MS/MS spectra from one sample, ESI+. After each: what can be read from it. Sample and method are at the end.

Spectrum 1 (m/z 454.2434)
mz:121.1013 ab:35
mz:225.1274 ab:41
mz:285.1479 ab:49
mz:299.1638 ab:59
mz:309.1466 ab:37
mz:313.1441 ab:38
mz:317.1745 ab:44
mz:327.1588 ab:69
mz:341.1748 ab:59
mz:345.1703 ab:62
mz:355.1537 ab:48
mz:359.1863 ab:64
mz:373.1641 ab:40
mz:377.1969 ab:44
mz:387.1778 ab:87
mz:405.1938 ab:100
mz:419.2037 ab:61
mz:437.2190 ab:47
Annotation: Ion C23H36NO8+, likely [M+NH4]+ of C23H32O8; structure open. Confidence 0.95. Elutes at 559 s.
Peak formulas, by exact mass: m/z 121.1013 C9H13+ | m/z 225.1274 C16H17O+ | m/z 317.1745 C19H25O4+ (C4H11NO4 lost) | m/z 327.1588 C20H23O4+ (C3H13NO4 lost) | m/z 341.1748 C21H25O4+ (C2H11NO4 lost) | m/z 345.1703 C20H25O5+ (C3H11NO3 lost) | m/z 355.1537 C21H23O5+ (C2H13NO3 lost) | m/z 359.1863 C21H27O5+ (C2H9NO3 lost) | m/z 373.1641 C21H25O6+ (C2H11NO2 lost) | m/z 377.1969 C21H29O6+ (C2H7NO2 lost) | m/z 437.2190 C23H33O8+ (NH3 lost)

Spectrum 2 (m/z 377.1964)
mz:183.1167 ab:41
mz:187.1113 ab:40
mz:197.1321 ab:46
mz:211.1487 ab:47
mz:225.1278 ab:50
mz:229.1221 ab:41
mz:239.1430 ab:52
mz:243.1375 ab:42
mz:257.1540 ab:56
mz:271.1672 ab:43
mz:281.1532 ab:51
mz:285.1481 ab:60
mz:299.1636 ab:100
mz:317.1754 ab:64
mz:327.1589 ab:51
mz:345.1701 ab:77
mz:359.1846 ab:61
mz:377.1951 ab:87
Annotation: Ion C21H29O6+, likely [M+H]+ of C21H28O6; structure open. Confidence 0.87. Elutes at 557 s.
Peak formulas, by exact mass: m/z 183.1167 C14H15+ (C7H14O6 lost) | m/z 187.1113 C13H15O+ (C8H14O5 lost) | m/z 197.1321 C15H17+ (C6H12O6 lost) | m/z 211.1487 C16H19+ (C5H10O6 lost) | m/z 225.1278 C16H17O+ (C5H12O5 lost) | m/z 229.1221 C15H17O2+ (C6H12O4 lost) | m/z 239.1430 C17H19O+ (C4H10O5 lost) | m/z 243.1375 C16H19O2+ (C5H10O4 lost) | m/z 257.1540 C17H21O2+ (C4H8O4 lost) | m/z 281.1532 C19H21O2+ (C2H8O4 lost) | m/z 285.1481 C18H21O3+ (C3H8O3 lost) | m/z 299.1636 C19H23O3+ (C2H6O3 lost) | m/z 317.1754 C19H25O4+ (C2H4O2 lost) | m/z 327.1589 C20H23O4+ (CH6O2 lost) | m/z 345.1701 C20H25O5+ (CH4O lost) | m/z 359.1846 C21H27O5+ (H2O lost) | m/z 377.1951 precursor

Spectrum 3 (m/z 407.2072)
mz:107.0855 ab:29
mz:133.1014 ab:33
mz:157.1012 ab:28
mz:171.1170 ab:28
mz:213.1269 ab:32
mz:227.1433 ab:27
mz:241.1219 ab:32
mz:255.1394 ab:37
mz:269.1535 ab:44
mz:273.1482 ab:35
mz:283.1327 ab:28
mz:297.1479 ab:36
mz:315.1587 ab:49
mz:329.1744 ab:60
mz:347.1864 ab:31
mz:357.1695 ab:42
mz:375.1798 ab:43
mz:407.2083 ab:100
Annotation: Ion C22H31O7+, likely [M+H]+ of C22H30O7; structure open. Confidence 0.87. Elutes at 573 s.
Peak formulas, by exact mass: m/z 107.0855 C8H11+ | m/z 133.1014 C10H13+ | m/z 157.1012 C12H13+ | m/z 171.1170 C13H15+ | m/z 213.1269 C15H17O+ (C7H14O6 lost) | m/z 227.1433 C16H19O+ (C6H12O6 lost) | m/z 241.1219 C16H17O2+ (C6H14O5 lost) | m/z 269.1535 C18H21O2+ (C4H10O5 lost) | m/z 273.1482 C17H21O3+ (C5H10O4 lost) | m/z 297.1479 C19H21O3+ (C3H10O4 lost) | m/z 315.1587 C19H23O4+ (C3H8O3 lost) | m/z 329.1744 C20H25O4+ (C2H6O3 lost) | m/z 347.1864 C20H27O5+ (C2H4O2 lost) | m/z 357.1695 C21H25O5+ (CH6O2 lost) | m/z 375.1798 C21H27O6+ (CH4O lost) | m/z 407.2083 precursor

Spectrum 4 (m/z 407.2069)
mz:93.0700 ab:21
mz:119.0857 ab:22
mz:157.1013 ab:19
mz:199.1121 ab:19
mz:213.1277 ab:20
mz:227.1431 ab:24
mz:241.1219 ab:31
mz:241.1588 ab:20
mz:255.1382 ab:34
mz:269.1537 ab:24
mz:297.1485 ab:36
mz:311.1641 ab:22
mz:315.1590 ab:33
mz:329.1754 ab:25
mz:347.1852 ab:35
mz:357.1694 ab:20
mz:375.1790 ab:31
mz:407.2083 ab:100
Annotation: Ion C22H31O7+, likely [M+H]+ of C22H30O7; structure open. Confidence 0.83. Elutes at 579 s.
Peak formulas, by exact mass: m/z 93.0700 C7H9+ | m/z 119.0857 C9H11+ | m/z 157.1013 C12H13+ | m/z 199.1121 C14H15O+ | m/z 213.1277 C15H17O+ (C7H14O6 lost) | m/z 227.1431 C16H19O+ (C6H12O6 lost) | m/z 241.1219 C16H17O2+ (C6H14O5 lost) | m/z 241.1588 C17H21O+ (C5H10O6 lost) | m/z 255.1382 C17H19O2+ (C5H12O5 lost) | m/z 269.1537 C18H21O2+ (C4H10O5 lost) | m/z 297.1485 C19H21O3+ (C3H10O4 lost) | m/z 311.1641 C20H23O3+ (C2H8O4 lost) | m/z 315.1590 C19H23O4+ (C3H8O3 lost) | m/z 329.1754 C20H25O4+ (C2H6O3 lost) | m/z 347.1852 C20H27O5+ (C2H4O2 lost) | m/z 357.1694 C21H25O5+ (CH6O2 lost) | m/z 375.1790 C21H27O6+ (CH4O lost) | m/z 407.2083 precursor

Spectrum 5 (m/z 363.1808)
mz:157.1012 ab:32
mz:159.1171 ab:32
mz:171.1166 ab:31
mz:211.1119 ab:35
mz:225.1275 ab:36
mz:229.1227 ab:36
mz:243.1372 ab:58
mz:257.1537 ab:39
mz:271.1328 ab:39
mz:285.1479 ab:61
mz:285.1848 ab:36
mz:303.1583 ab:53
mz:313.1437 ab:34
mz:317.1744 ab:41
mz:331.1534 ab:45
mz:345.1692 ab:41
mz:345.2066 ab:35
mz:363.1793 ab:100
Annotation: Ion C20H27O6+, likely [M+H]+ of C20H26O6; structure open. Confidence 0.87. Elutes at 538 s.
Peak formulas, by exact mass: m/z 157.1012 C12H13+ | m/z 159.1171 C12H15+ | m/z 171.1166 C13H15+ (C7H12O6 lost) | m/z 211.1119 C15H15O+ (C5H12O5 lost) | m/z 225.1275 C16H17O+ (C4H10O5 lost) | m/z 229.1227 C15H17O2+ (C5H10O4 lost) | m/z 243.1372 C16H19O2+ (C4H8O4 lost) | m/z 257.1537 C17H21O2+ (C3H6O4 lost) | m/z 271.1328 C17H19O3+ (C3H8O3 lost) | m/z 285.1479 C18H21O3+ (C2H6O3 lost) | m/z 285.1848 C19H25O2+ (CH2O4 lost) | m/z 303.1583 C18H23O4+ (C2H4O2 lost) | m/z 313.1437 C19H21O4+ (CH6O2 lost) | m/z 317.1744 C19H25O4+ (CH2O2 lost) | m/z 331.1534 C19H23O5+ (CH4O lost) | m/z 345.1692 C20H25O5+ (H2O lost) | m/z 363.1793 precursor

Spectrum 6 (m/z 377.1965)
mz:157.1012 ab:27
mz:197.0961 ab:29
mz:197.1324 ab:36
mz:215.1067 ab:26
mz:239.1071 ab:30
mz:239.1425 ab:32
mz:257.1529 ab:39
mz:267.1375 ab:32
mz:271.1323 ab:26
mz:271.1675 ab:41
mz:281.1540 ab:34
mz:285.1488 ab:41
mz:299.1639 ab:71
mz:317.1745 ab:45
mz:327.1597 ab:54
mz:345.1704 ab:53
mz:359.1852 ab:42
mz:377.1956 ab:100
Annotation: Ion C21H29O6+, likely [M+H]+ of C21H28O6; structure open. Confidence 0.89. Elutes at 531 s.
Peak formulas, by exact mass: m/z 157.1012 C12H13+ | m/z 197.0961 C14H13O+ (C7H16O5 lost) | m/z 197.1324 C15H17+ (C6H12O6 lost) | m/z 215.1067 C14H15O2+ (C7H14O4 lost) | m/z 239.1425 C17H19O+ (C4H10O5 lost) | m/z 257.1529 C17H21O2+ (C4H8O4 lost) | m/z 267.1375 C18H19O2+ (C3H10O4 lost) | m/z 271.1323 C17H19O3+ (C4H10O3 lost) | m/z 281.1540 C19H21O2+ (C2H8O4 lost) | m/z 285.1488 C18H21O3+ (C3H8O3 lost) | m/z 299.1639 C19H23O3+ (C2H6O3 lost) | m/z 317.1745 C19H25O4+ (C2H4O2 lost) | m/z 327.1597 C20H23O4+ (CH6O2 lost) | m/z 345.1704 C20H25O5+ (CH4O lost) | m/z 359.1852 C21H27O5+ (H2O lost) | m/z 377.1956 precursor

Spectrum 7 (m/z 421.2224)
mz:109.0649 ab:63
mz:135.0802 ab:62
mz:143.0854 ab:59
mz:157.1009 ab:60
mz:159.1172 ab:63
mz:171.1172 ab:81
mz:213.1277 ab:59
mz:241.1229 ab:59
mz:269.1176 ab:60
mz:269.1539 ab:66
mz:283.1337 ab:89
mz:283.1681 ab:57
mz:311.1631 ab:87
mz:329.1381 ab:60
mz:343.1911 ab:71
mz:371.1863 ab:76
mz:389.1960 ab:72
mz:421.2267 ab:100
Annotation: Best ion formula, uncertain: C23H33O7+. Confidence 0.57. Elutes at 553 s.
Peak formulas, by exact mass: m/z 109.0649 C7H9O+ | m/z 135.0802 C9H11O+ | m/z 143.0854 C11H11+ | m/z 157.1009 C12H13+ | m/z 159.1172 C12H15+ | m/z 171.1172 C13H15+ | m/z 213.1277 C15H17O+ | m/z 241.1229 C16H17O2+ (C7H16O5 lost) | m/z 269.1539 C18H21O2+ (C5H12O5 lost) | m/z 283.1681 C19H23O2+ (C4H10O5 lost) | m/z 311.1631 C20H23O3+ (C3H10O4 lost) | m/z 343.1911 C21H27O4+ (C2H6O3 lost) | m/z 371.1863 C22H27O5+ (CH6O2 lost) | m/z 389.1960 C22H29O6+ (CH4O lost) | m/z 421.2267 precursor

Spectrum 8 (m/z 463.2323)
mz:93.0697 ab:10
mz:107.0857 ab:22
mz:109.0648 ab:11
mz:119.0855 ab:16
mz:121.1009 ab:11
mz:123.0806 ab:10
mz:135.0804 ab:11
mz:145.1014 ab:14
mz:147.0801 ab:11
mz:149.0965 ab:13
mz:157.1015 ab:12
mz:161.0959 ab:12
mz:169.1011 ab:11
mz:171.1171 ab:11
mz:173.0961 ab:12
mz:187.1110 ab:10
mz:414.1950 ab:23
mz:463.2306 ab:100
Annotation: Ion formula C25H35O8+; adduct and structure open. Confidence 0.96. Elutes at 605 s.
Peak formulas, by exact mass: m/z 93.0697 C7H9+ | m/z 107.0857 C8H11+ | m/z 109.0648 C7H9O+ | m/z 119.0855 C9H11+ | m/z 121.1009 C9H13+ | m/z 123.0806 C8H11O+ | m/z 135.0804 C9H11O+ | m/z 145.1014 C11H13+ | m/z 147.0801 C10H11O+ | m/z 149.0965 C10H13O+ | m/z 157.1015 C12H13+ | m/z 161.0959 C11H13O+ | m/z 169.1011 C13H13+ | m/z 171.1171 C13H15+ | m/z 173.0961 C12H13O+ | m/z 187.1110 C13H15O+ | m/z 463.2306 precursor

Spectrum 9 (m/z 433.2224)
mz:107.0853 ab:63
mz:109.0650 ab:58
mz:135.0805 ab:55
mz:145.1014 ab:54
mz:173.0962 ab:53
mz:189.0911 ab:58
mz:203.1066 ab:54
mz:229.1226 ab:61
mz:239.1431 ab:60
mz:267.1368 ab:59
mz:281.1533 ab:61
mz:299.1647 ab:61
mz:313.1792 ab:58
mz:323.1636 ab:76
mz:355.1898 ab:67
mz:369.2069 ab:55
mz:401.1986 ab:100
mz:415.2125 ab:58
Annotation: Best ion formula, uncertain: C24H33O7+. Confidence 0.81. Elutes at 542 s.
Peak formulas, by exact mass: m/z 107.0853 C8H11+ | m/z 109.0650 C7H9O+ | m/z 135.0805 C9H11O+ | m/z 145.1014 C11H13+ | m/z 173.0962 C12H13O+ | m/z 189.0911 C12H13O2+ | m/z 203.1066 C13H15O2+ | m/z 229.1226 C15H17O2+ | m/z 239.1431 C17H19O+ (C7H14O6 lost) | m/z 267.1368 C18H19O2+ (C6H14O5 lost) | m/z 281.1533 C19H21O2+ (C5H12O5 lost) | m/z 299.1647 C19H23O3+ (C5H10O4 lost) | m/z 313.1792 C20H25O3+ (C4H8O4 lost) | m/z 323.1636 C21H23O3+ (C3H10O4 lost) | m/z 355.1898 C22H27O4+ (C2H6O3 lost) | m/z 369.2069 C23H29O4+ (CH2O2 + H2O lost) | m/z 415.2125 C24H31O6+ (H2O lost)

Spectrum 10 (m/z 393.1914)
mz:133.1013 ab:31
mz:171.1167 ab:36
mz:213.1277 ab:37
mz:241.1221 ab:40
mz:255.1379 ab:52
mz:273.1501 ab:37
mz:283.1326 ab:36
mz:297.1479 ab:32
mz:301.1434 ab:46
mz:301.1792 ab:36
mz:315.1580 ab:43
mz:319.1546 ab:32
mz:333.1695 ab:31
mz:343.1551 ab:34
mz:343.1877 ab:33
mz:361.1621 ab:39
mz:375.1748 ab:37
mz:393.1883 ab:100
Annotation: Ion C21H29O7+, likely [M+H]+ of C21H28O7; structure open. Confidence 0.85. Elutes at 569 s.
Peak formulas, by exact mass: m/z 133.1013 C10H13+ | m/z 171.1167 C13H15+ | m/z 213.1277 C15H17O+ (C6H12O6 lost) | m/z 241.1221 C16H17O2+ (C5H12O5 lost) | m/z 255.1379 C17H19O2+ (C4H10O5 lost) | m/z 283.1326 C18H19O3+ (C3H10O4 lost) | m/z 297.1479 C19H21O3+ (C2H8O4 lost) | m/z 301.1434 C18H21O4+ (C3H8O3 lost) | m/z 301.1792 C19H25O3+ (C2H4O4 lost) | m/z 315.1580 C19H23O4+ (C2H6O3 lost) | m/z 319.1546 C18H23O5+ (C3H6O2 lost) | m/z 333.1695 C19H25O5+ (C2H4O2 lost) | m/z 343.1551 C20H23O5+ (CH6O2 lost) | m/z 393.1883 precursor

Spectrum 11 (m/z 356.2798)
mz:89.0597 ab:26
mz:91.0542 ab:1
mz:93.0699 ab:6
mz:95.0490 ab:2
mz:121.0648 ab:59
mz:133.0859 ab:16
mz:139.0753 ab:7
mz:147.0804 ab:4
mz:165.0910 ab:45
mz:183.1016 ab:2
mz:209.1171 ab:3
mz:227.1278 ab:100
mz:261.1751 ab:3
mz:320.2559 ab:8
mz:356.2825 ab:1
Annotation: Tentatively CC(C)(C)CC(C)(C)c1ccc(OCCOCCOCCO)cc1 (C20H34O4, [M+NH4]+). Class: Benzene and substituted derivatives. Confidence 0.64. Elutes at 626 s.
Possible structures for C20H34O4 [M+NH4]+ (probability): CC(C)(C)CC(C)(C)c1ccc(OCCOCCOCCO)cc1 64% | CCCCCC(C)(C)c1ccc(OCCOCCOCCO)cc1 6% | none of these 30%
Peak formulas, by exact mass: m/z 93.0699 C7H9+ | m/z 121.0648 C8H9O+ | m/z 139.0753 C8H11O2+ | m/z 165.0910 C10H13O2+ (C10H25NO2 lost) | m/z 227.1278 C12H19O4+ (C8H19N lost) | m/z 356.2825 precursor

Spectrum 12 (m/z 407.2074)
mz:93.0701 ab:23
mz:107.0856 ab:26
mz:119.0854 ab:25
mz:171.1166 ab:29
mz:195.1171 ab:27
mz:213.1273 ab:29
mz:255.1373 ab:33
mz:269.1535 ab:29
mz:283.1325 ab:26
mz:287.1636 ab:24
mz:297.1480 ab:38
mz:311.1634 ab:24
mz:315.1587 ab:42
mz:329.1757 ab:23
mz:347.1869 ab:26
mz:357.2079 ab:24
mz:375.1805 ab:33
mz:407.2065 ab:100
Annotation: Best ion formula, uncertain: C22H31O7+. A better scan would help confirm this. Confidence 0.82. Elutes at 586 s.
Peak formulas, by exact mass: m/z 93.0701 C7H9+ | m/z 107.0856 C8H11+ | m/z 119.0854 C9H11+ | m/z 171.1166 C13H15+ | m/z 195.1171 C15H15+ | m/z 213.1273 C15H17O+ (C7H14O6 lost) | m/z 255.1373 C17H19O2+ (C5H12O5 lost) | m/z 269.1535 C18H21O2+ (C4H10O5 lost) | m/z 287.1636 C18H23O3+ (C4H8O4 lost) | m/z 297.1480 C19H21O3+ (C3H10O4 lost) | m/z 311.1634 C20H23O3+ (C2H8O4 lost) | m/z 315.1587 C19H23O4+ (C3H8O3 lost) | m/z 329.1757 C20H25O4+ (C2H6O3 lost) | m/z 347.1869 C20H27O5+ (C2H4O2 lost) | m/z 375.1805 C21H27O6+ (CH4O lost) | m/z 407.2065 precursor

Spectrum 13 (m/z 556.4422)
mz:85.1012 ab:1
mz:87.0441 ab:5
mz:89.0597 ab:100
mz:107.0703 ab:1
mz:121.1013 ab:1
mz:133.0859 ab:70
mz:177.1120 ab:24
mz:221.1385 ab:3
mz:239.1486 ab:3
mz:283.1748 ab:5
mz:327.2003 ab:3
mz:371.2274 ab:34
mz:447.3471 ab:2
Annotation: Likely Octaethylene glycol monododecyl ether, CCCCCCCCCCCCOCCOCCOCCOCCOCCOCCOCCOCCO or a close isomer (C28H58O9, [M+NH4]+). Class: Organooxygen compounds. Confidence 0.75. Elutes at 635 s.
Possible structures for C28H58O9 [M+NH4]+ (probability): Octaethylene glycol monododecyl ether, CCCCCCCCCCCCOCCOCCOCCOCCOCCOCCOCCOCCO 75% | none of these 25%
Peak formulas, by exact mass: m/z 87.0441 C4H7O2+ | m/z 89.0597 C4H9O2+ | m/z 133.0859 C6H13O3+ | m/z 177.1120 C8H17O4+ | m/z 283.1748 C12H27O7+ | m/z 371.2274 C16H35O9+ (C12H27N lost)

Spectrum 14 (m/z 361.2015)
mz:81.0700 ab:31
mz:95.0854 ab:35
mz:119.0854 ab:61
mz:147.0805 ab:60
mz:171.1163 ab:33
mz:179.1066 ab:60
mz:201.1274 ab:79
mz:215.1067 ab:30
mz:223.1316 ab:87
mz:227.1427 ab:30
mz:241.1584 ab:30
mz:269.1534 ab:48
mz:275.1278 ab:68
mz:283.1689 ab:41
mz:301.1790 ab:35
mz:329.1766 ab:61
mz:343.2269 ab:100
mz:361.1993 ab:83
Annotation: Ion formula C21H29O5+; adduct and structure open. Confidence 1.00. Elutes at 613 s.
Peak formulas, by exact mass: m/z 81.0700 C6H9+ | m/z 95.0854 C7H11+ | m/z 119.0854 C9H11+ | m/z 147.0805 C10H11O+ | m/z 171.1163 C13H15+ (C8H14O5 lost) | m/z 179.1066 C11H15O2+ (C10H14O3 lost) | m/z 201.1274 C14H17O+ (C7H12O4 lost) | m/z 215.1067 C14H15O2+ (C7H14O3 lost) | m/z 223.1316 C13H19O3+ (C8H10O2 lost) | m/z 227.1427 C16H19O+ (C5H10O4 lost) | m/z 241.1584 C17H21O+ (C4H8O4 lost) | m/z 269.1534 C18H21O2+ (C3H8O3 lost) | m/z 275.1278 C16H19O4+ (C5H10O lost) | m/z 283.1689 C19H23O2+ (C2H6O3 lost) | m/z 301.1790 C19H25O3+ (C2H4O2 lost) | m/z 361.1993 precursor

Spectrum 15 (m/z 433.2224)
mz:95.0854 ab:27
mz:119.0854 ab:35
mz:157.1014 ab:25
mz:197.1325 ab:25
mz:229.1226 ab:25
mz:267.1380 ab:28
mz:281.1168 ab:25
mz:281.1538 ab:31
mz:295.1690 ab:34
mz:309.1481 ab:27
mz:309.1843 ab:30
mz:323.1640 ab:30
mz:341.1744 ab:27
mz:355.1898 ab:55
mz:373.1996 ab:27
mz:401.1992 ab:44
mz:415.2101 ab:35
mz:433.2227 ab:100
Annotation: Best ion formula, uncertain: C24H33O7+. Confidence 0.90. Elutes at 558 s.
Peak formulas, by exact mass: m/z 95.0854 C7H11+ | m/z 119.0854 C9H11+ | m/z 157.1014 C12H13+ | m/z 197.1325 C15H17+ | m/z 229.1226 C15H17O2+ | m/z 267.1380 C18H19O2+ (C6H14O5 lost) | m/z 281.1538 C19H21O2+ (C5H12O5 lost) | m/z 295.1690 C20H23O2+ (C4H10O5 lost) | m/z 309.1843 C21H25O2+ (C3H8O5 lost) | m/z 323.1640 C21H23O3+ (C3H10O4 lost) | m/z 341.1744 C21H25O4+ (C3H8O3 lost) | m/z 355.1898 C22H27O4+ (C2H6O3 lost) | m/z 373.1996 C22H29O5+ (C2H4O2 lost) | m/z 415.2101 C24H31O6+ (H2O lost) | m/z 433.2227 precursor

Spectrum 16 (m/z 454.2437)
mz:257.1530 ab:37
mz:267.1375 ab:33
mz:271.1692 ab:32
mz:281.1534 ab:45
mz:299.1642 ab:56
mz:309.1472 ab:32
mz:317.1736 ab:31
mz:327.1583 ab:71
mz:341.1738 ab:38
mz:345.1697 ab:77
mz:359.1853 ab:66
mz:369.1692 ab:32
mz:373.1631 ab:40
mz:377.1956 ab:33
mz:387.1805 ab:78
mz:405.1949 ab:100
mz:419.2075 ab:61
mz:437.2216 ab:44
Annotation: Ion C23H36NO8+, likely [M+NH4]+ of C23H32O8; structure open. Confidence 0.94. Elutes at 551 s.
Peak formulas, by exact mass: m/z 257.1530 C17H21O2+ (C6H15NO6 lost) | m/z 271.1692 C18H23O2+ (C5H13NO6 lost) | m/z 309.1472 C20H21O3+ (C3H15NO5 lost) | m/z 317.1736 C19H25O4+ (C4H11NO4 lost) | m/z 327.1583 C20H23O4+ (C3H13NO4 lost) | m/z 341.1738 C21H25O4+ (C2H11NO4 lost) | m/z 345.1697 C20H25O5+ (C3H11NO3 lost) | m/z 359.1853 C21H27O5+ (C2H9NO3 lost) | m/z 369.1692 C22H25O5+ (CH11NO3 lost) | m/z 373.1631 C21H25O6+ (C2H11NO2 lost) | m/z 377.1956 C21H29O6+ (C2H7NO2 lost) | m/z 387.1805 C22H27O6+ (CH9NO2 lost) | m/z 419.2075 C23H31O7+ (H2O + NH3 lost)

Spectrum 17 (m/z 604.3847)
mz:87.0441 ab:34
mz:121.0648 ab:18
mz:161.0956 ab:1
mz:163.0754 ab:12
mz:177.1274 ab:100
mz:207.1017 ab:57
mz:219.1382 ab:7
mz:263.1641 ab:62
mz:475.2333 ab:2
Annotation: [M+NH4]+ of C34H50O8, probably Cc1cc(CCC(=O)OCCOCCOCCOC(=O)CCc2cc(C)c(O)c(C(C)(C)C)c2)cc(C(C)(C)C)c1O. Class: Benzene and substituted derivatives. Confidence 0.85. Elutes at 645 s.
Possible structures for C34H50O8 [M+NH4]+ (probability): Cc1cc(CCC(=O)OCCOCCOCCOC(=O)CCc2cc(C)c(O)c(C(C)(C)C)c2)cc(C(C)(C)C)c1O 85% | none of these 15%
Peak formulas, by exact mass: m/z 87.0441 C4H7O2+ | m/z 121.0648 C8H9O+ | m/z 163.0754 C10H11O2+ | m/z 177.1274 C12H17O+ from *Cc1cc(C)c(O)c(C(C)(C)C)c1 | m/z 207.1017 C12H15O3+ | m/z 219.1382 C14H19O2+ from *C(=O)CCc1cc(C)c(O)c(C(C)(C)C)c1 | m/z 263.1641 C16H23O3+ from *CCOC(=O)CCc1cc(C)c(O)c(C(C)(C)C)c1

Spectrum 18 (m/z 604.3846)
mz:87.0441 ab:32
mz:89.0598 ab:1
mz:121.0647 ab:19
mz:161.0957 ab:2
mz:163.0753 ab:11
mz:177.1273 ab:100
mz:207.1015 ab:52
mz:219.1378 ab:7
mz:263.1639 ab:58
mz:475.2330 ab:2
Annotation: [M+NH4]+ of C34H50O8, probably Cc1cc(CCC(=O)OCCOCCOCCOC(=O)CCc2cc(C)c(O)c(C(C)(C)C)c2)cc(C(C)(C)C)c1O. Class: Benzene and substituted derivatives. Confidence 0.85. Elutes at 651 s.
Possible structures for C34H50O8 [M+NH4]+ (probability): Cc1cc(CCC(=O)OCCOCCOCCOC(=O)CCc2cc(C)c(O)c(C(C)(C)C)c2)cc(C(C)(C)C)c1O 85% | none of these 15%
Peak formulas, by exact mass: m/z 87.0441 C4H7O2+ | m/z 121.0647 C8H9O+ | m/z 163.0753 C10H11O2+ | m/z 177.1273 C12H17O+ from *Cc1cc(C)c(O)c(C(C)(C)C)c1 | m/z 207.1015 C12H15O3+ | m/z 219.1378 C14H19O2+ from *C(=O)CCc1cc(C)c(O)c(C(C)(C)C)c1 | m/z 263.1639 C16H23O3+ from *CCOC(=O)CCc1cc(C)c(O)c(C(C)(C)C)c1

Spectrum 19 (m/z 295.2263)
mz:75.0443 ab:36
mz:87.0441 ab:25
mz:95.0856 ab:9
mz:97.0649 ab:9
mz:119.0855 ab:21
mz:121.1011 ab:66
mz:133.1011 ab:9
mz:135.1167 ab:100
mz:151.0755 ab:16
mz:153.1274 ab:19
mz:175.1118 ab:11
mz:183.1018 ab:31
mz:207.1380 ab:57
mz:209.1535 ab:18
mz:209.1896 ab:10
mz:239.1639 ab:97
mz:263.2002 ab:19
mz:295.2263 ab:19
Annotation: Ion C18H31O3+, likely [M+H-H2O]+ of C18H32O4; structure open. A better scan would help confirm this. Confidence 0.74. Elutes at 656 s.
Peak formulas, by exact mass: m/z 75.0443 C3H7O2+ | m/z 87.0441 C4H7O2+ | m/z 95.0856 C7H11+ | m/z 97.0649 C6H9O+ (C12H22O2 lost) | m/z 119.0855 C9H11+ (C9H20O3 lost) | m/z 121.1011 C9H13+ (C9H18O3 lost) | m/z 133.1011 C10H13+ (C8H18O3 lost) | m/z 135.1167 C10H15+ (C8H16O3 lost) | m/z 151.0755 C9H11O2+ (C9H20O lost) | m/z 153.1274 C10H17O+ (C8H14O2 lost) | m/z 183.1018 C10H15O3+ (C8H16 lost) | m/z 207.1380 C13H19O2+ (C5H12O lost) | m/z 209.1535 C13H21O2+ (C5H10O lost) | m/z 209.1896 C14H25O+ (C4H6O2 lost) | m/z 239.1639 C14H23O3+ (C4H8 lost) | m/z 263.2002 C17H27O2+ (CH4O lost) | m/z 295.2263 precursor

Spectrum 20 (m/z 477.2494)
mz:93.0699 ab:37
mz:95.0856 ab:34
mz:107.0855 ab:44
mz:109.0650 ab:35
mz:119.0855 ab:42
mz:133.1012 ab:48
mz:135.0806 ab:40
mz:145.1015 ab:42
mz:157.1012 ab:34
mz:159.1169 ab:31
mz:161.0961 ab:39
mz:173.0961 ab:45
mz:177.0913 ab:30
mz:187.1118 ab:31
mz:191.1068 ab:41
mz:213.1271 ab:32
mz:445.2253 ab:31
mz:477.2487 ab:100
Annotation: Best ion formula, uncertain: C26H37O8+. Confidence 0.85. Elutes at 586 s.
Peak formulas, by exact mass: m/z 93.0699 C7H9+ | m/z 95.0856 C7H11+ | m/z 107.0855 C8H11+ | m/z 109.0650 C7H9O+ | m/z 119.0855 C9H11+ | m/z 133.1012 C10H13+ | m/z 135.0806 C9H11O+ | m/z 145.1015 C11H13+ | m/z 157.1012 C12H13+ | m/z 159.1169 C12H15+ | m/z 161.0961 C11H13O+ | m/z 173.0961 C12H13O+ | m/z 177.0913 C11H13O2+ | m/z 187.1118 C13H15O+ | m/z 191.1068 C12H15O2+ | m/z 213.1271 C15H17O+ | m/z 477.2487 precursor

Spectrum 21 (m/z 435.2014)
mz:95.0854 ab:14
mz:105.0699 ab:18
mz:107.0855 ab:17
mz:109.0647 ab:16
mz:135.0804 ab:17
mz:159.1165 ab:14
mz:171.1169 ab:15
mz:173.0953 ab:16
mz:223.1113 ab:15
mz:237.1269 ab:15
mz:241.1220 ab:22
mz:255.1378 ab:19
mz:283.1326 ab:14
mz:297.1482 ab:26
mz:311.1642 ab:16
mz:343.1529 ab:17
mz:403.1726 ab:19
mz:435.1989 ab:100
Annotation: Best ion formula, uncertain: C23H31O8+. Class: Prenol lipids. Confidence 0.80. Elutes at 539 s.
Peak formulas, by exact mass: m/z 95.0854 C7H11+ | m/z 105.0699 C8H9+ | m/z 107.0855 C8H11+ | m/z 109.0647 C7H9O+ | m/z 135.0804 C9H11O+ | m/z 159.1165 C12H15+ | m/z 171.1169 C13H15+ | m/z 173.0953 C12H13O+ | m/z 223.1113 C16H15O+ | m/z 237.1269 C17H17O+ (C6H14O7 lost) | m/z 241.1220 C16H17O2+ (C7H14O6 lost) | m/z 255.1378 C17H19O2+ (C6H12O6 lost) | m/z 283.1326 C18H19O3+ (C5H12O5 lost) | m/z 297.1482 C19H21O3+ (C4H10O5 lost) | m/z 311.1642 C20H23O3+ (C3H8O5 lost) | m/z 343.1529 C20H23O5+ (C3H8O3 lost) | m/z 435.1989 precursor

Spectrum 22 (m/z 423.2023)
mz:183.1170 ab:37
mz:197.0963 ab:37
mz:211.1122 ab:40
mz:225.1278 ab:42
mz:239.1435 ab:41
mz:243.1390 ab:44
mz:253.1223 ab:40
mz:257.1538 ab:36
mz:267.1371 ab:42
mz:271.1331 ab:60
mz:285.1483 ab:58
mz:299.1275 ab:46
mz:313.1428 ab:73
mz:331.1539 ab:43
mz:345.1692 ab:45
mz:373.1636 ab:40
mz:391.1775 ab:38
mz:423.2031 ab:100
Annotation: Ion C22H31O8+, likely [M+H]+ of C22H30O8; structure open. Confidence 0.88. Elutes at 529 s.
Peak formulas, by exact mass: m/z 183.1170 C14H15+ | m/z 197.0963 C14H13O+ | m/z 211.1122 C15H15O+ | m/z 225.1278 C16H17O+ (C6H14O7 lost) | m/z 239.1435 C17H19O+ (C5H12O7 lost) | m/z 243.1390 C16H19O2+ (C6H12O6 lost) | m/z 257.1538 C17H21O2+ (C5H10O6 lost) | m/z 271.1331 C17H19O3+ (C5H12O5 lost) | m/z 285.1483 C18H21O3+ (C4H10O5 lost) | m/z 313.1428 C19H21O4+ (C3H10O4 lost) | m/z 331.1539 C19H23O5+ (C3H8O3 lost) | m/z 345.1692 C20H25O5+ (C2H6O3 lost) | m/z 373.1636 C21H25O6+ (CH6O2 lost) | m/z 423.2031 precursor

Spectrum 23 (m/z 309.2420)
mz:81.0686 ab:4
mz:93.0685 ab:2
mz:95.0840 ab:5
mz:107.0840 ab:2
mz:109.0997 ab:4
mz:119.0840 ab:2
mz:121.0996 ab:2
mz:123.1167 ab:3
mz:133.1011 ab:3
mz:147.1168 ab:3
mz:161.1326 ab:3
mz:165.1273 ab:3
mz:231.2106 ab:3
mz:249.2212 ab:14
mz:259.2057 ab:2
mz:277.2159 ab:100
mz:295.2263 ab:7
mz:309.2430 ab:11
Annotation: A weak lead: FA 18:3;O methyl ester, C19H32O3, [M+H]+. Confidence 0.69. Elutes at 644 s.
Peak formulas, by exact mass: m/z 249.2212 C17H29O+ (C2H4O2 lost) | m/z 277.2159 C18H29O2+ (CH4O lost) | m/z 295.2263 C18H31O3+ (CH2 lost) | m/z 309.2430 precursor

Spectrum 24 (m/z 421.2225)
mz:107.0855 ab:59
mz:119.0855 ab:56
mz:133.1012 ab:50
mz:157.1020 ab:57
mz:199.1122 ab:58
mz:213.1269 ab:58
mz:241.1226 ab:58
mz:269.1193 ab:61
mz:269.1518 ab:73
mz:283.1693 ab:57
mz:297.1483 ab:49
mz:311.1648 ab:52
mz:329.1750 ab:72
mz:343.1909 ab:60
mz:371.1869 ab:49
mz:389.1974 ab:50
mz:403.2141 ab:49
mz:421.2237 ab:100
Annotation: Ion formula C23H33O7+; adduct and structure open. A better scan would help confirm this. Confidence 0.98. Elutes at 568 s.
Peak formulas, by exact mass: m/z 107.0855 C8H11+ | m/z 119.0855 C9H11+ | m/z 133.1012 C10H13+ | m/z 157.1020 C12H13+ | m/z 199.1122 C14H15O+ | m/z 213.1269 C15H17O+ | m/z 241.1226 C16H17O2+ (C7H16O5 lost) | m/z 283.1693 C19H23O2+ (C4H10O5 lost) | m/z 311.1648 C20H23O3+ (C3H10O4 lost) | m/z 329.1750 C20H25O4+ (C3H8O3 lost) | m/z 343.1909 C21H27O4+ (C2H6O3 lost) | m/z 371.1869 C22H27O5+ (CH6O2 lost) | m/z 389.1974 C22H29O6+ (CH4O lost) | m/z 421.2237 precursor

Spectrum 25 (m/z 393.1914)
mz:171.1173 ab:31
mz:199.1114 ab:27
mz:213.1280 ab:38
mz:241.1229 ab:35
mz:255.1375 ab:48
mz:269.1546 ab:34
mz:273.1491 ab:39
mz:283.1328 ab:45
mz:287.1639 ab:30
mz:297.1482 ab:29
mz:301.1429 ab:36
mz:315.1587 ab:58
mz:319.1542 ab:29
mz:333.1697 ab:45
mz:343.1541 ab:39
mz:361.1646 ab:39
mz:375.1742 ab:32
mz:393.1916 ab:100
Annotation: Ion C21H29O7+, likely [M+H]+ of C21H28O7; structure open. Confidence 0.84. Elutes at 530 s.
Peak formulas, by exact mass: m/z 171.1173 C13H15+ | m/z 199.1114 C14H15O+ (C7H14O6 lost) | m/z 213.1280 C15H17O+ (C6H12O6 lost) | m/z 241.1229 C16H17O2+ (C5H12O5 lost) | m/z 255.1375 C17H19O2+ (C4H10O5 lost) | m/z 269.1546 C18H21O2+ (C3H8O5 lost) | m/z 273.1491 C17H21O3+ (C4H8O4 lost) | m/z 283.1328 C18H19O3+ (C3H10O4 lost) | m/z 287.1639 C18H23O3+ (C3H6O4 lost) | m/z 297.1482 C19H21O3+ (C2H8O4 lost) | m/z 301.1429 C18H21O4+ (C3H8O3 lost) | m/z 315.1587 C19H23O4+ (C2H6O3 lost) | m/z 319.1542 C18H23O5+ (C3H6O2 lost) | m/z 333.1697 C19H25O5+ (C2H4O2 lost) | m/z 343.1541 C20H23O5+ (CH6O2 lost) | m/z 361.1646 C20H25O6+ (CH4O lost) | m/z 393.1916 precursor

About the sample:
Source given for the study: environmental samples
Mass spectrometer: Q Exactive
Study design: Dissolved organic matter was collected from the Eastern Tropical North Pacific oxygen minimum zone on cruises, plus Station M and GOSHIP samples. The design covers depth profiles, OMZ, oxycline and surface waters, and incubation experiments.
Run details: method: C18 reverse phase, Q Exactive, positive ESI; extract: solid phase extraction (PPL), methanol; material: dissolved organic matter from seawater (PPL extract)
Dataset: Lab ETNP 2017 and 2018
